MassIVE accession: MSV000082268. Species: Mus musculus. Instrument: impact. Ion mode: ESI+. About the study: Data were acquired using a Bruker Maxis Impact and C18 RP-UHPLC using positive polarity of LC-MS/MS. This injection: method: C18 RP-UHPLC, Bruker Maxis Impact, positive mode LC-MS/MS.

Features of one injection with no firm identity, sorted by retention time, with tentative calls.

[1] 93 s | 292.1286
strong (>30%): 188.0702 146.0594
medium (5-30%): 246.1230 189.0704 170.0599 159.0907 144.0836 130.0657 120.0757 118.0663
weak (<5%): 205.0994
Tentatively NC(CO)C(=O)NC(Cc1c[nH]c2ccccc12)C(=O)O or a related isomer (C14H17N3O4, [M+H]+). Class: Carboxylic acids and derivatives. Estimated probability 0.68.
Candidates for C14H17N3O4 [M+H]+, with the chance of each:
- NC(CO)C(=O)NC(Cc1c[nH]c2ccccc12)C(=O)O: 68%
- something else: 32%
Annotated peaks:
- 120.0757 C3H10N3O2+
- 130.0657 C9H8N+
- 146.0594 C9H8NO+
- 159.0907 C10H11N2+
- 170.0599 C11H8NO+
- 188.0702 C11H10NO2+
- 246.1230 C13H16N3O2+ loss of CH2O2

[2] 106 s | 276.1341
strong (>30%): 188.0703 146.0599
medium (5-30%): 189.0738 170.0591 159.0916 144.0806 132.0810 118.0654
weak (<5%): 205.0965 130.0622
Likely Alanyl-tryptophan, CC(N)C(=O)NC(Cc1c[nH]c2ccccc12)C(=O)O or a close isomer (C14H17N3O3, [M+H]+). Class: Carboxylic acids and derivatives. Estimated probability 0.71.
Candidates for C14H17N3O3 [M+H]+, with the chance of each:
- Alanyl-tryptophan, CC(N)C(=O)NC(Cc1c[nH]c2ccccc12)C(=O)O: 71%
- something else: 29%
Annotated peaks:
- 118.0654 C8H8N+
- 132.0810 C9H10N+
- 144.0806 C10H10N+
- 146.0599 C9H8NO+
- 159.0916 C10H11N2+
- 170.0591 C11H8NO+
- 188.0703 C11H10NO2+ loss of C3H8N2O
- 205.0965 C11H13N2O2+ loss of C3H5NO

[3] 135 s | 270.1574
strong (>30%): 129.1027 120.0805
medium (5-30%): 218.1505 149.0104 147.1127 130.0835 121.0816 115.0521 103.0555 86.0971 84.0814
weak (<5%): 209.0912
Small ions: 147.1127 C6H15N2O2+, 129.1027 C6H13N2O+, 120.0805 C8H10N+, 86.0971 C5H12N+, 84.0814 C5H10N+. Commonly read as 120.0805 (phenylalanine immonium), 84.0814 (lysine or pipecolate immonium), though other structures fit. Tentative formulas, best first: C11H20N5O3+ (70% of fragment height). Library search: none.

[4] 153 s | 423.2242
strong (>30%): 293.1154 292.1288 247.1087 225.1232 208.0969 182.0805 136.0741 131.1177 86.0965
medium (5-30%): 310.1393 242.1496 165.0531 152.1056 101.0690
Tentatively Leu-Gln-Tyr, CC(C)CC(N)C(=O)NC(CCC(N)=O)C(=O)NC(Cc1ccc(O)cc1)C(=O)O or a related isomer (C20H30N4O6, [M+H]+). Class: Polypeptides. Estimated probability 0.52.
Candidates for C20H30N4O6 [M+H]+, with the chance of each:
- Leu-Gln-Tyr, CC(C)CC(N)C(=O)NC(CCC(N)=O)C(=O)NC(Cc1ccc(O)cc1)C(=O)O: 41%
- Ile-Gln-Tyr, CCC(C)C(N)C(=O)NC(CCC(N)=O)C(=O)NC(Cc1ccc(O)cc1)C(=O)O: 16%
- something else: 43%
Annotated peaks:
- 86.0965 C5H12N+
- 131.1177 C6H15N2O+
- 136.0741 C6H8N4+•
- 152.1056 C7H12N4+•
- 165.0531 C7H7N3O2+•
- 182.0805 C9H12NO3+
- 208.0969 C11H14NO3+
- 225.1232 C11H17N2O3+
- 242.1496 C11H20N3O3+
- 292.1288 C14H18N3O4+
- 293.1154 C17H15N3O2+•
- 310.1393 C14H20N3O5+

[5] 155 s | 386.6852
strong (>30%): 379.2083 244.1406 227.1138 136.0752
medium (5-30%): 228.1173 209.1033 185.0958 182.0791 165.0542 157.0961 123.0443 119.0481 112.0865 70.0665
Small ions: 123.0443 C7H7O2+, 112.0865 C5H10N3+. No formula scored well. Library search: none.

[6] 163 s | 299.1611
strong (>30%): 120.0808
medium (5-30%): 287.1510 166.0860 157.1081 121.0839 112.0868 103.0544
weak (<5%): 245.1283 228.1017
Small ions: 157.1081 C6H13N4O+, 120.0808 C8H10N+, 112.0868 C5H10N3+, 103.0544 C8H7+. Commonly read as 120.0808 (phenylalanine immonium), though other structures fit. Tentative formulas, best first: C14H23N2O5+ (49% of fragment height). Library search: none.

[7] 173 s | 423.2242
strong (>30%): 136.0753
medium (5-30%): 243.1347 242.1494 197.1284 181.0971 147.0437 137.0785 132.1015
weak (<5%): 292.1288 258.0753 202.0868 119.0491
Tentatively Tyr-Gln-Leu, CC(C)CC(NC(=O)C(CCC(N)=O)NC(=O)C(N)Cc1ccc(O)cc1)C(=O)O or a related isomer (C20H30N4O6, [M+H]+). Class: Carboxylic acids and derivatives. Estimated probability 0.52.
Candidates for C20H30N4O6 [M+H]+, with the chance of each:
- Tyr-Gln-Leu, CC(C)CC(NC(=O)C(CCC(N)=O)NC(=O)C(N)Cc1ccc(O)cc1)C(=O)O: 34%
- Tyr-Gln-Ile, CCC(C)C(NC(=O)C(CCC(N)=O)NC(=O)C(N)Cc1ccc(O)cc1)C(=O)O: 11%
- something else: 55%
Annotated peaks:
- 119.0491 C8H7O+
- 132.1015 C6H14NO2+
- 136.0753 C8H10NO+
- 147.0437 C9H7O2+
- 181.0971 C9H13N2O2+
- 197.1284 C10H17N2O2+
- 202.0868 C12H12NO2+
- 242.1494 C11H20N3O3+
- 243.1347 C11H19N2O4+
- 292.1288 C14H18N3O4+

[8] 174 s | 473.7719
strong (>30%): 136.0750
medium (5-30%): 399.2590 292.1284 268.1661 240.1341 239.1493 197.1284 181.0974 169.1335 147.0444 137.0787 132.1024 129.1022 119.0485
Small ions: 169.1335 C9H17N2O+, 132.1024 C6H14NO2+, 129.1022 C6H13N2O+. No formula scored well. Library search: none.

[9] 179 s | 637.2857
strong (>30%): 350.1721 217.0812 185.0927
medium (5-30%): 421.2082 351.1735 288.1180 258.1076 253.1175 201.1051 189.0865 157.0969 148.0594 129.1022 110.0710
C28H41N6O11+; most likely C28H40N6O11 as [M+H]+. No structure assigned. Estimated probability 0.90.
Candidates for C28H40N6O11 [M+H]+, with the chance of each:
- CC(NC(=O)C(CC(=O)O)NC(=O)C(N)C(C)O)C(=O)N1CCCC1C(=O)NC(CO)C(=O)NC(Cc1ccccc1)C(=O)O (in silico): 10%
- something else: 90%
Annotated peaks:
- 110.0710 C5H8N3+
- 129.1022 C6H13N2O+
- 157.0969 C7H13N2O2+
- 185.0927 C8H13N2O3+
- 189.0865 C7H13N2O4+
- 217.0812 C8H13N2O5+
- 253.1175 C12H17N2O4+
- 258.1076 C10H16N3O5+
- 288.1180 C11H18N3O6+

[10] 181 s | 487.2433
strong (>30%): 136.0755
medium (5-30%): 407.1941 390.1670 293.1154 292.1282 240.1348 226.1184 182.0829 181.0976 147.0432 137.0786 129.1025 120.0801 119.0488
Small ions: 136.0755 C8H10NO+, 129.1025 C6H13N2O+, 120.0801 C8H10N+. Commonly read as 136.0755 (tyrosine immonium), though other structures fit. No formula scored well. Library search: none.

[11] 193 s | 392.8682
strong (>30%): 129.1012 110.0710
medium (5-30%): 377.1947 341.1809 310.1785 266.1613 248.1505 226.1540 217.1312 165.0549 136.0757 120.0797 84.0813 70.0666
Small ions: 136.0757 C8H10NO+, 110.0710 C5H8N3+, 84.0813 C5H10N+. Commonly read as 136.0757 (tyrosine immonium), 110.0710 (histidine immonium), 84.0813 (lysine or pipecolate immonium), though other structures fit. No formula scored well. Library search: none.

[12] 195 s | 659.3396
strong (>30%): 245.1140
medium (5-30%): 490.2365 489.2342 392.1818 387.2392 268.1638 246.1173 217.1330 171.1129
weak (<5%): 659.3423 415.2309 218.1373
Likely CC(NC(=O)C(N)C(C)C)C(=O)N1CCCC1C(=O)NC(Cc1ccccc1)C(=O)N1CCCC1C(=O)NC(CCC(=O)O)C(=O)O or a close isomer (C32H46N6O9, [M+H]+). Class: Carboxylic acids and derivatives. Estimated probability 0.80.
Candidates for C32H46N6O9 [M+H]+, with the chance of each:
- CC(NC(=O)C(N)C(C)C)C(=O)N1CCCC1C(=O)NC(Cc1ccccc1)C(=O)N1CCCC1C(=O)NC(CCC(=O)O)C(=O)O: 80%
- something else: 20%
Annotated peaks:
- 171.1129 C8H15N2O2+
- 217.1330 C13H17N2O+
- 392.1818 C19H26N3O6+
- 489.2342 C24H33N4O7+
- 659.3423 precursor

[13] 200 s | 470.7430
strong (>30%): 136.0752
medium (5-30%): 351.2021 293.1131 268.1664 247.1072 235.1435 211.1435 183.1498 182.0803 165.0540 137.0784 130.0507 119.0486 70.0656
Small ions: 70.0656 C4H8N+. No formula scored well. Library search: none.

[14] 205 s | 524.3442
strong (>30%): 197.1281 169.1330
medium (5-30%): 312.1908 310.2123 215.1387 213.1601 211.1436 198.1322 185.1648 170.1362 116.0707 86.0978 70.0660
Tentatively CC(C)CC(NC(=O)C(N)C(C)C)C(=O)N1CCCC1C(=O)NC(C(=O)N1CCCC1C(=O)O)C(C)C or a related isomer (C26H45N5O6, [M+H]+). Class: Polypeptides. Estimated probability 0.59.
Candidates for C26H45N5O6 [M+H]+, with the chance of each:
- CC(C)CC(NC(=O)C(N)C(C)C)C(=O)N1CCCC1C(=O)NC(C(=O)N1CCCC1C(=O)O)C(C)C: 59%
- CCC(C)C(NC(=O)C(N)C(C)C)C(=O)N1CCCC1C(=O)NC(C(=O)N1CCCC1C(=O)O)C(C)C (in silico): 3%
- something else: 38%
Annotated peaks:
- 70.0660 C4H8N+
- 116.0707 C5H10NO2+
- 169.1330 C9H17N2O+
- 185.1648 C10H21N2O+
- 197.1281 C10H17N2O2+
- 211.1436 C11H19N2O2+
- 213.1601 C11H21N2O2+
- 215.1387 C10H19N2O3+
- 310.2123 C16H28N3O3+
- 312.1908 C15H26N3O4+

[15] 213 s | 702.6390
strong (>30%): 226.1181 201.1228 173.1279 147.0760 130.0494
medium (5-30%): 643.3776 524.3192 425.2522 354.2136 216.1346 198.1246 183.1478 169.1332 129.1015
Small ions: 147.0760 C5H11N2O3+, 130.0494 C5H8NO3+. No formula scored well. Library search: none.

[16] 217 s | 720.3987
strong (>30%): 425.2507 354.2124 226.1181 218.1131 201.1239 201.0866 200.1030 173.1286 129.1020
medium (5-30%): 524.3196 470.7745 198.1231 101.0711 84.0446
Small ions: 173.1286 C8H17N2O2+, 129.1020 C6H13N2O+, 101.0711 C4H9N2O+, 84.0446 C4H6NO+. Commonly read as 84.0446 (glutamate or glutamine fragment), though other structures fit. No formula scored well. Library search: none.

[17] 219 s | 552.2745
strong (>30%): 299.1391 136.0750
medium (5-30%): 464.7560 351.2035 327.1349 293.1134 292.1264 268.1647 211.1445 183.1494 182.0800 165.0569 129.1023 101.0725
Small ions: 129.1023 C6H13N2O+. No formula scored well. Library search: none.

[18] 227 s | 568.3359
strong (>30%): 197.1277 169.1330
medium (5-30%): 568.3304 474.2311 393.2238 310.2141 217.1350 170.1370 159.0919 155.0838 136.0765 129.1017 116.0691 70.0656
C30H47N3NaO6+; most likely C30H47N3O6 as [M+Na]+. No structure assigned. This ion alone may not settle the call. Estimated probability 0.81.
Annotated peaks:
- 70.0656 C4H8N+
- 129.1017 C6H13N2O+
- 136.0765 C8H10NO+
- 159.0919 C10H11N2+
- 169.1330 C9H17N2O+
- 197.1277 C10H17N2O2+
- 310.2141 C19H29NNaO+
- 393.2238 C20H34NaO6+
- 568.3304 precursor

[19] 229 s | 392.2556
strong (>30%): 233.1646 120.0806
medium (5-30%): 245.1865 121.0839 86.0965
Tentatively Phe-Leu-Leu, CC(C)CC(NC(=O)C(CC(C)C)NC(=O)C(N)Cc1ccccc1)C(=O)O or a related isomer (C21H33N3O4, [M+H]+). Class: Polypeptides. Estimated probability 0.53.
Candidates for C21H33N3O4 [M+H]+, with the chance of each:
- Phe-Leu-Leu, CC(C)CC(NC(=O)C(CC(C)C)NC(=O)C(N)Cc1ccccc1)C(=O)O: 34%
- Phe-Leu-Ile, CCC(C)C(NC(=O)C(CC(C)C)NC(=O)C(N)Cc1ccccc1)C(=O)O: 14%
- Phe-Ile-Leu, CCC(C)C(NC(=O)C(N)Cc1ccccc1)C(=O)NC(CC(C)C)C(=O)O: 8%
- Phe-Ile-Ile, CCC(C)C(NC(=O)C(NC(=O)C(N)Cc1ccccc1)C(C)CC)C(=O)O: 5%
- something else: 39%
Annotated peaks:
- 86.0965 C5H12N+
- 120.0806 C8H10N+
- 233.1646 C14H21N2O+
- 245.1865 C12H25N2O3+

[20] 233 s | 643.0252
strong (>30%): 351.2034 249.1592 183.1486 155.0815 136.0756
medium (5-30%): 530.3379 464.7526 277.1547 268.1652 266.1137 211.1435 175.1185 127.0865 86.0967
Small ions: 155.0815 C7H11N2O2+, 136.0756 C8H10NO+, 127.0865 C6H11N2O+, 86.0967 C5H12N+. Commonly read as 136.0756 (tyrosine immonium), 86.0967 (leucine or isoleucine immonium), though other structures fit. No formula scored well. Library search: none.

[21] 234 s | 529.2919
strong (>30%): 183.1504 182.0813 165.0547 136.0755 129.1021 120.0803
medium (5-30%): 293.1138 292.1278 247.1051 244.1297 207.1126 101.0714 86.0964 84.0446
Small ions: 136.0755 C8H10NO+, 129.1021 C6H13N2O+, 120.0803 C8H10N+, 101.0714 C4H9N2O+, 86.0964 C5H12N+, 84.0446 C4H6NO+. Commonly read as 136.0755 (tyrosine immonium), 120.0803 (phenylalanine immonium), 86.0964 (leucine or isoleucine immonium), though other structures fit. No formula scored well. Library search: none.

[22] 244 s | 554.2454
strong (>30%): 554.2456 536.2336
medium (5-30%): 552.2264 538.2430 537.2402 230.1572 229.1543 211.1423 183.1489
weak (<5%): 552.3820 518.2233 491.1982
Losses from the precursor: H2O to 536.2336, 2 H2O to 518.2233. No formula scored well. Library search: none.

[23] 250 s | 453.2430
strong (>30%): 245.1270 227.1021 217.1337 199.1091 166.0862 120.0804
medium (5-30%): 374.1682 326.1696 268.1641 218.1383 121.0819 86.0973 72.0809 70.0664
Small ions: 120.0804 C8H10N+, 72.0809 C4H10N+. Commonly read as 120.0804 (phenylalanine immonium), though other structures fit. No formula scored well. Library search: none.

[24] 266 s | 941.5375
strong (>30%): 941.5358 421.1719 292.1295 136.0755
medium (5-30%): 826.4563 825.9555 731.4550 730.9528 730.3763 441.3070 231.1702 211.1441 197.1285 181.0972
Small ions: 136.0755 C8H10NO+. Commonly read as 136.0755 (tyrosine immonium), though other structures fit. No formula scored well. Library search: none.

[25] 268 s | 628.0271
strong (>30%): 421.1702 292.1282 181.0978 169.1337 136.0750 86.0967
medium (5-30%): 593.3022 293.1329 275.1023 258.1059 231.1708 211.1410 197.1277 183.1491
Small ions: 169.1337 C9H17N2O+, 86.0967 C5H12N+. Commonly read as 86.0967 (leucine or isoleucine immonium), though other structures fit. No formula scored well. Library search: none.

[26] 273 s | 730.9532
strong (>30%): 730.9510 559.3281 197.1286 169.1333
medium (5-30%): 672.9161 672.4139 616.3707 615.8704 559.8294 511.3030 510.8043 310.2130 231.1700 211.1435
Small ions: 169.1333 C9H17N2O+. No formula scored well. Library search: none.

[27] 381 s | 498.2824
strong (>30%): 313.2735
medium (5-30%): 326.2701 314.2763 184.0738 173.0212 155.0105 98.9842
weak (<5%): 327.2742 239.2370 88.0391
Likely the lipid LPS 16:0 (C22H44NO9P, [M+H]+). Estimated probability 0.76.
Annotated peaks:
- 88.0391 C3H6NO2+
- 98.9842 H4O4P+
- 155.0105 C3H8O5P+
- 173.0212 C3H10O6P+
- 184.0738 C5H15NO4P+
- 239.2370 C16H31O+
- 313.2735 C19H37O3+
- 326.2701 C19H36NO3+

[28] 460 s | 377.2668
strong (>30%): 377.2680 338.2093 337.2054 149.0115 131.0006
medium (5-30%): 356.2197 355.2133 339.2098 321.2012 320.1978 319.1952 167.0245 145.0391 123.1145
Ion formula probably C21H38NaO4+. This ion alone may not settle the call. Some main peaks are unassigned, so the spectrum may be mixed.

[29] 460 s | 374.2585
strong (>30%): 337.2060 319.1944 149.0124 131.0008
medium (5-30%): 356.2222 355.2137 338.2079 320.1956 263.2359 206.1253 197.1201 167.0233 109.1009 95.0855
Small ions: 109.1009 C8H13+, 95.0855 C7H11+. No formula scored well. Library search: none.
